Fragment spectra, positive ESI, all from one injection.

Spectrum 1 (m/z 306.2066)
244.1689	999	C16H22NO+ (loss of C2H6O2)
306.2064	706	C18H28NO3+ precursor
229.1451	320	C15H19NO+•
245.1710	196
230.1484	41
173.0950	35
214.1267	32
188.1026	30
252.8301	30
172.0701	26
235.9816	24
202.1184	22
272.1264	20
Likely formula C18H27NO3 ([M+H]+, ion C18H28NO3+). Estimated probability 0.81. Retention 336 s.

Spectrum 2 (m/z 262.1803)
262.1794	999	C16H24NO2+ precursor
244.1704	415	C16H22NO+ (loss of H2O)
229.1486	216
245.1749	107
123.1146	38
173.0957	36	C12H13O+ (loss of C4H11NO)
152.0682	33
215.1310	32
137.0822	31
214.9969	31
230.1437	28
243.1120	26
202.1147	24
Composition C16H24NO2+; not identified further. A better scan would help confirm this. Estimated probability 0.90. Retention 336 s.
Candidates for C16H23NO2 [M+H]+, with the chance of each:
- CC1CC2(O)CC(=O)C3=CCCN4CCCC2C34C1 0.21
- Inundatine, CC1CC2CC(=O)C34CC(O)CN5CC3CC2C54C1 0.04
- Acrifoline, CC1CC23C4=CCCN2CCCC3C(O)CC4C1=O 0.03
- something else 0.72

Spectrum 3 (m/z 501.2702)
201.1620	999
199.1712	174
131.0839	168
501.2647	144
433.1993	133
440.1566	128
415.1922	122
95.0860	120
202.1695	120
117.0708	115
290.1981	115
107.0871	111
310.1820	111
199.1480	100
Ion formula probably C25H41O10+. A better scan would help confirm this. Retention 337 s.

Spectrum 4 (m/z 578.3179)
201.1627	999	C15H21+
501.2676	415	C25H41O10+ (loss of C2H7NO2)
145.1018	216	C11H13+
117.0681	212
202.1676	193
521.2794	187	C24H43NO11+•
261.1877	175
159.1185	173
157.0993	165
502.2764	150	C25H42O10+•
131.0855	111	C10H11+
578.3196	111	C27H48NO12+ precursor
523.2415	95
441.2416	84
Ion formula probably C27H48NO12+. Estimated probability 0.67. Retention 337 s.

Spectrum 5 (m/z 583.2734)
583.2722	999	C27H44NaO12+ precursor
201.1642	216	C15H21+
523.2485	133	C25H40NaO10+ (loss of C2H4O2)
581.2920	107
463.2283	78	C23H36NaO8+
403.2047	54
159.1170	39	C12H15+
199.1754	31
219.1785	31
524.2585	29
343.1819	28
166.0899	25
133.1003	24	C10H13+
202.1649	23
Ion formula probably C27H44NaO12+. Estimated probability 0.57. Retention 337 s.

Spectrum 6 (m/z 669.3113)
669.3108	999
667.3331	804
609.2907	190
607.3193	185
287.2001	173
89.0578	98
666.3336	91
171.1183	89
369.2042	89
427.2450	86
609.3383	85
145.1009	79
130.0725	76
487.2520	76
Ion formula probably C31H50NaO14+. A better scan would help confirm this. Retention 337 s.

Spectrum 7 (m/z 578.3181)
201.1642	999	C15H21+
501.2657	495	C25H41O10+ (loss of C2H7NO2)
145.1012	401	C11H13+
202.1671	217
261.1895	195
119.0833	192
321.2077	152
121.0999	138	C9H13+
131.0874	135
218.1672	133	C15H22O+•
401.2220	122
441.2512	111	C26H35NO5+•
461.2567	111	C19H41O12+
575.4153	108
Ion formula probably C27H48NO12+. Estimated probability 0.81. Retention 338 s.

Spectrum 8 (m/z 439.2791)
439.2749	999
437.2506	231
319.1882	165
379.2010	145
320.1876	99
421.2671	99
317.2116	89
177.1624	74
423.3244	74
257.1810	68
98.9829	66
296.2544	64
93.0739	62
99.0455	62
Ion formula probably C21H40N2NaO6+. This ion alone may not settle the call. Retention 339 s.

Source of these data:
Organism: Homo sapiens
Mass spectrometer: maXis
Study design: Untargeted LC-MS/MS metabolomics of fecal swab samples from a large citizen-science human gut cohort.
Material: feces
Clinical group: unhealthy (not otherwise specified)
Extract: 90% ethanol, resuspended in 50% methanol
Study: AmericanGut3K dataset
Repository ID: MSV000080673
